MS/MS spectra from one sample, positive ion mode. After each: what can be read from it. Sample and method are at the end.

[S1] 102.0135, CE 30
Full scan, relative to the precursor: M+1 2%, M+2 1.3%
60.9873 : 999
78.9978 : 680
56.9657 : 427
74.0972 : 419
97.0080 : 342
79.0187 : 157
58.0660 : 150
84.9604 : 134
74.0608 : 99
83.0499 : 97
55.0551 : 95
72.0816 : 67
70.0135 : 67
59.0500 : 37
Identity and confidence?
No annotation. Retention 0.1 min.

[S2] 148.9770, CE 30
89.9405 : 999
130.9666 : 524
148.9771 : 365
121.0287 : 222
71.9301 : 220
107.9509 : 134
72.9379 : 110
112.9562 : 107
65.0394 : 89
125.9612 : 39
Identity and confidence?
Reads as inorganic or metal-containing ion. The spectrum may be mixed. Retention 0.1 min.

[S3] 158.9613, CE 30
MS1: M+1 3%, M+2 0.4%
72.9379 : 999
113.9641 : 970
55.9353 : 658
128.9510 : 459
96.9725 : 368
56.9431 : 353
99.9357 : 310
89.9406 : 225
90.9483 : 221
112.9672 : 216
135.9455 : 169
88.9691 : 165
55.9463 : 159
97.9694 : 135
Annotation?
Reads as inorganic or metal-containing ion. Retention 0.1 min.

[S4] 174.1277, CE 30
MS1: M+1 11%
174.1279 : 999 C12H16N+ (precursor)
132.0811 : 470 C9H10N+
159.1047 : 142 C11H13N+•
118.0654 : 138 C8H8N+
145.0890 : 108 C10H11N+•
144.0809 : 94 C10H10N+
132.9588 : 69
106.0655 : 68 C7H8N+
72.9378 : 57
158.0962 : 30 C11H12N+
146.0964 : 29 C10H12N+
164.9688 : 27
117.0579 : 27
131.0725 : 23
Best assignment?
Likely 2,2,4-Trimethyl-1,2-dihydroquinoline, CC1=CC(C)(C)Nc2ccccc21 (C12H15N, [M+H]+). Class: Quinolines and derivatives. Retention 0.1 min.
Chance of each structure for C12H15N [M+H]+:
2,2,4-Trimethyl-1,2-dihydroquinoline, CC1=CC(C)(C)Nc2ccccc21: 0.86
none of these: 0.14

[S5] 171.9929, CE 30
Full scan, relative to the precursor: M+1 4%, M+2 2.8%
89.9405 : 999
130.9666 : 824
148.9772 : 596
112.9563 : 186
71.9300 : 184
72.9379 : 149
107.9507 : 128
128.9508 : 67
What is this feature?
Reads as inorganic or metal-containing ion. Retention 0.1 min.

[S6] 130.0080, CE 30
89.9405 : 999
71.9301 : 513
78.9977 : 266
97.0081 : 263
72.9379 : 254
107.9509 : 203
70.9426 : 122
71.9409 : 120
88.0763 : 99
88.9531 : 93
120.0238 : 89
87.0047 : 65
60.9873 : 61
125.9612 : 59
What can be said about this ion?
Reads as inorganic or metal-containing ion. The spectrum may be mixed. Retention 0.1 min.

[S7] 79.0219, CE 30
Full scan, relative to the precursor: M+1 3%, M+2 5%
79.0220 : 999 C2H7OS+ (precursor)
63.9986 : 945
61.0116 : 295 C2H5S+
56.9657 : 249
62.0194 : 74
67.5107 : 39
62.9909 : 35
58.5056 : 30
Best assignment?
Tentative composition C2H7OS+. Retention 0.1 min.
Chance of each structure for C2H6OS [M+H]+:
Dimethyl sulfoxide, C[S+](C)[O-]: 0.40
2-Mercaptoethanol, OCCS: 0.04
none of these: 0.56

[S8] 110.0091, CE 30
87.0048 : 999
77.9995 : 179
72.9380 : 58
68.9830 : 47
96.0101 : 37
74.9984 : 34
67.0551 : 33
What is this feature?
Likely magnesium adduct ion: MgC3H4NO2+. The spectrum may be mixed. Retention 0.1 min.

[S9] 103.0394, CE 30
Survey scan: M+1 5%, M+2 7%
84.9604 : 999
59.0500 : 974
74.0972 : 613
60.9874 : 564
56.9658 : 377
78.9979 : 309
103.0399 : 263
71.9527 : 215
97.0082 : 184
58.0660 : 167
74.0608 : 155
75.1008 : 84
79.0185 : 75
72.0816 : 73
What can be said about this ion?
Tentative composition C4H7O3+. The call may need more than this one scan. Retention 0.1 min.

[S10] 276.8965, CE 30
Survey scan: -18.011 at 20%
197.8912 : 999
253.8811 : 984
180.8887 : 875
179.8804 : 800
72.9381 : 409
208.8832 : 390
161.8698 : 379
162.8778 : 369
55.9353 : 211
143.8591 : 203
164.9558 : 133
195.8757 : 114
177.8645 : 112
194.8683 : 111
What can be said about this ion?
Reads as inorganic or metal-containing ion. Retention 0.1 min.

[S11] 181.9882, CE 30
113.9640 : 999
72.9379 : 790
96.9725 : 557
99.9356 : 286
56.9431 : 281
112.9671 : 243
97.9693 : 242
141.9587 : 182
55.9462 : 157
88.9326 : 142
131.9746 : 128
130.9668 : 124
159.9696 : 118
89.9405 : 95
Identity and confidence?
Reads as inorganic or metal-containing ion. Retention 0.2 min.

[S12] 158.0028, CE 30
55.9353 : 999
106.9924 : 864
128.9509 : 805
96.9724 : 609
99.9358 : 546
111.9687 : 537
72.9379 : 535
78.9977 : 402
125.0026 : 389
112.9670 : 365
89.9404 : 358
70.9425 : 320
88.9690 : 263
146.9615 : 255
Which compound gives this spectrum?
Reads as inorganic or metal-containing ion. The spectrum may be mixed. Retention 0.2 min.

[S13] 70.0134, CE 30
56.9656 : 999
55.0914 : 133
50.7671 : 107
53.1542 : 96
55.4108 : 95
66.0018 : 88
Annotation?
Reads as inorganic or metal-containing ion. A better scan would help confirm this. Retention 0.2 min.

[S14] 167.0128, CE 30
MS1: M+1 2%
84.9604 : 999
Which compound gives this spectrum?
Reads as inorganic or metal-containing ion. Retention 0.2 min.

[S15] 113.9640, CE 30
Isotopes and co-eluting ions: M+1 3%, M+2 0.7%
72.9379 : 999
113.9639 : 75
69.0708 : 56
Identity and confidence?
Likely iron adduct ion: FeC2H4NO+. A better scan would help confirm this. Retention 0.2 min.

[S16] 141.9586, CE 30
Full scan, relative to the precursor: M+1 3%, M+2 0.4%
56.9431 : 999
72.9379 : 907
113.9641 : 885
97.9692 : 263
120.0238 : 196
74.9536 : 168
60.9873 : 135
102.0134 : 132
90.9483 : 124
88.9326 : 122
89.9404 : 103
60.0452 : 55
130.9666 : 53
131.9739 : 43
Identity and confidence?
Reads as inorganic or metal-containing ion. Retention 0.2 min.

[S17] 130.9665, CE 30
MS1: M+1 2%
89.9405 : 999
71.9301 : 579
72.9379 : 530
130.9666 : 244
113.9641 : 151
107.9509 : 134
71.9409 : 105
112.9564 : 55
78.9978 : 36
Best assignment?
Reads as inorganic or metal-containing ion. Retention 0.2 min.

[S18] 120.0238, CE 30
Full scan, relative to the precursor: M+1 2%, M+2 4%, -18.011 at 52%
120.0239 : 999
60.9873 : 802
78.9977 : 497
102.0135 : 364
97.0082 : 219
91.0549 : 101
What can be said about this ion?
Losses from the precursor: H2O to 102.0135. Retention 0.2 min.

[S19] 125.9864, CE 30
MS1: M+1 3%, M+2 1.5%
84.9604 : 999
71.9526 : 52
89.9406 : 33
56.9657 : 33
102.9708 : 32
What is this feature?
Likely calcium adduct ion: CaC3H4NO2+. Retention 0.2 min.

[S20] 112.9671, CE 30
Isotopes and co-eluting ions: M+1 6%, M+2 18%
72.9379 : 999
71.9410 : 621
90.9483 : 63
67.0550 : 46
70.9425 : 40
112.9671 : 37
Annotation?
Reads as inorganic or metal-containing ion. Retention 0.2 min.

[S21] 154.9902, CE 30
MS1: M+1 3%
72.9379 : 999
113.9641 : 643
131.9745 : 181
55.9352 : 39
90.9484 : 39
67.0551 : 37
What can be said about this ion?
Reads as inorganic or metal-containing ion. Retention 0.2 min.

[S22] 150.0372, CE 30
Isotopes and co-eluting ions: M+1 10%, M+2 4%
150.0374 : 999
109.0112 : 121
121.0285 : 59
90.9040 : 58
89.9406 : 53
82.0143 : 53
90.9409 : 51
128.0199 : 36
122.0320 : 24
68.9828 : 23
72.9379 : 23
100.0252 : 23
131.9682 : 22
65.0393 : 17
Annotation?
Ion formula C8H8NS+; adduct and structure open. Retention 0.2 min.

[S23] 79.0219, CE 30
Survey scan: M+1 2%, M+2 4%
79.0220 : 999 C2H7OS+ (precursor)
63.9986 : 929
61.0115 : 292 C2H5S+
56.9657 : 245
62.0194 : 70
67.5106 : 30
62.9907 : 29
Identity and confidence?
Tentative composition C2H7OS+. Retention 0.2 min.
Chance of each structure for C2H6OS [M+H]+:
Dimethyl sulfoxide, C[S+](C)[O-]: 0.40
2-Mercaptoethanol, OCCS: 0.04
none of these: 0.56

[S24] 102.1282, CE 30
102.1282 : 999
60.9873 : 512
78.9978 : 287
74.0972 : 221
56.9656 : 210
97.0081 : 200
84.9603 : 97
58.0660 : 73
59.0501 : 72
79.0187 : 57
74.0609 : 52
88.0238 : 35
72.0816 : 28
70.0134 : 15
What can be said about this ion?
Tentative composition C6H16N+. A better scan would help confirm this. The spectrum may be mixed. Retention 0.2 min.

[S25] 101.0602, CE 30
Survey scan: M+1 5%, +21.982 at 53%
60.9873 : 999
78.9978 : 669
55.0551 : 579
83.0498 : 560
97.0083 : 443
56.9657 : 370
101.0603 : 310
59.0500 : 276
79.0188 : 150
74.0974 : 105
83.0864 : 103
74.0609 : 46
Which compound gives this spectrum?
C5H9O2+; most likely C5H8O2 as [M+H]+. No structure assigned. Much of the strong signal is not assigned to this ion. Retention 0.2 min.

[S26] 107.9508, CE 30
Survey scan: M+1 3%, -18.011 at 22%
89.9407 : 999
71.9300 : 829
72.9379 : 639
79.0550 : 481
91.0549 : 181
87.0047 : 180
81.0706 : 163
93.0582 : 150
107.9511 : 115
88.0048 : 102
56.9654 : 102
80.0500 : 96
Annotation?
Likely iron adduct ion: FeH4O3+. Retention 0.2 min.

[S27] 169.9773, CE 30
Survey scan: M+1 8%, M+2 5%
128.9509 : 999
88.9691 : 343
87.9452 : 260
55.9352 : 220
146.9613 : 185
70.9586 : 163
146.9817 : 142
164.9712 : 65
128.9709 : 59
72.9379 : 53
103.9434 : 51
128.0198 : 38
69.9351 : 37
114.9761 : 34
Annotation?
Reads as inorganic or metal-containing ion. Retention 0.3 min.

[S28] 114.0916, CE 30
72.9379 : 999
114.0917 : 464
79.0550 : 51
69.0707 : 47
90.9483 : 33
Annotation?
Tentative composition C6H12NO+. Much of the strong signal is not assigned to this ion. The spectrum may be mixed. Retention 0.3 min.

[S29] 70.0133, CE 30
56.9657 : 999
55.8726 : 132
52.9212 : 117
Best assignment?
Reads as inorganic or metal-containing ion. A better scan would help confirm this. Retention 0.3 min.

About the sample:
Source: Homo sapiens
Mass spectrometer: Thermo Q Exactive Orbitrap
This injection: strain: T24 bladder cancer cell line; method: positive mode, reversed phase; material: cultured cells; time: 24 h; treatment: normoxia (control); chromatography: Reversed phase; Acquity UPLC HSS T3 (150 x 2.1mm,1.8um)
Study: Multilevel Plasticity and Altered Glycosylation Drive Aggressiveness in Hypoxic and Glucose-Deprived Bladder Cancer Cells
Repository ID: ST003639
